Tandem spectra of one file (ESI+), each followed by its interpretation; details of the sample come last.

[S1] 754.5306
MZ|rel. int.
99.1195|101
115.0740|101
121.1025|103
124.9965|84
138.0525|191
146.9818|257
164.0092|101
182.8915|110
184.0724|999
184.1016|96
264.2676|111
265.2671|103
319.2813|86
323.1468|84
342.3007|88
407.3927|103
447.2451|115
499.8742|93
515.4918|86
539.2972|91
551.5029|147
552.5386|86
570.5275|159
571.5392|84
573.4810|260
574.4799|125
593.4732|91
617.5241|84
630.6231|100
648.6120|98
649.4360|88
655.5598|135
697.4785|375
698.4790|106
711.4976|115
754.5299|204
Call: Best ion formula, uncertain: C40H78NNaO8P+. This ion alone may not settle the call. RT 9.3 min.
Peak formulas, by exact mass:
  754.5299 precursor
  711.4976 C38H73NaO8P+ loss of C2H5N
  697.4785 C37H71NaO8P+ loss of C3H7N
  617.5241 C36H74O5P+
  570.5275 C38H68NO2+
  447.2451 C20H41NaO7P+
  342.3007 C20H40NO3+
  164.0092 C2H8NNaO4P+
  146.9818 C2H5NaO4P+
  138.0525 C5H9NNaO2+
  121.1025 C9H13+
  115.0740 C6H11O2+

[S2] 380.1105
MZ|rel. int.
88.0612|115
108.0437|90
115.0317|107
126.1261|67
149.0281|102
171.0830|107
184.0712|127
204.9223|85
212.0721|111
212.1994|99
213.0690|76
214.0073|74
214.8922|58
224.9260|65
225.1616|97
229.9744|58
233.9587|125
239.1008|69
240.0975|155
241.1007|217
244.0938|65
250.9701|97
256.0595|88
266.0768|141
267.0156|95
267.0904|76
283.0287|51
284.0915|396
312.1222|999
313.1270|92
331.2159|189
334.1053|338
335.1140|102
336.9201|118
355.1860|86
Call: Neutral losses: CH2O2 to 334.1053. Formula candidates: C17H22N3O3S2+ 0.82. The first would be C17H21N3O3S2 as [M+H]+. If C17H22N3O3S2+: assigned ions: 334.1053 C16H20N3OS2+, 267.0156 C12H11O3S2+, 244.0938 C10H18N3S2+, 241.1007 C11H17N2O2S+, 213.0690 C9H13N2O2S+, 212.0721 C13H10NO2+, 184.0712 C7H10N3O3+, 171.0830 C9H15OS+, 149.0281 C5H9O3S+, 115.0317 C4H7N2S+, 108.0437 C6H6NO+. RT 4.8 min.

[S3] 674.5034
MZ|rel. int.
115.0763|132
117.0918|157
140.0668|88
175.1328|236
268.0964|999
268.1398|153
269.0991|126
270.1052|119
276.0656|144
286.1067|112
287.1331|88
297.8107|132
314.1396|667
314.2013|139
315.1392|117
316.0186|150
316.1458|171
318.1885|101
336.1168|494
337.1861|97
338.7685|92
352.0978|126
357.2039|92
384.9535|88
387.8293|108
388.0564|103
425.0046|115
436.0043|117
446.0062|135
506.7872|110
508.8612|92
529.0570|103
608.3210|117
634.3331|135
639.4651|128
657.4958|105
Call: Neutral losses: H2O + NH3 to 639.4651. By mass alone: 117.0918 C6H13O2+, 115.0763 C6H11O2+. RT 5.9 min.

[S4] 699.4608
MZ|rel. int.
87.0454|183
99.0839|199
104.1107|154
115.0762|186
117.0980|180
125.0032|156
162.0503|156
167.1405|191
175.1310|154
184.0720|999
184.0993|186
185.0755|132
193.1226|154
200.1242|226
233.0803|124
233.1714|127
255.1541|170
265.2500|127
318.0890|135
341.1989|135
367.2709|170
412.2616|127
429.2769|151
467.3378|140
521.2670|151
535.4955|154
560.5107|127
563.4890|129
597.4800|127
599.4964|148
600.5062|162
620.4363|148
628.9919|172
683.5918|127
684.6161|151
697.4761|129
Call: By mass alone: 115.0762 C6H11O2+, 87.0454 C4H7O2+. RT 10.9 min.

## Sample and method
MS platform: maXis
Preparation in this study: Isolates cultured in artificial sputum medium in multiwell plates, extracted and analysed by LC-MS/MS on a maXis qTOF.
Run type: pooled QC
Project: CF Strains ASM Media
Accession: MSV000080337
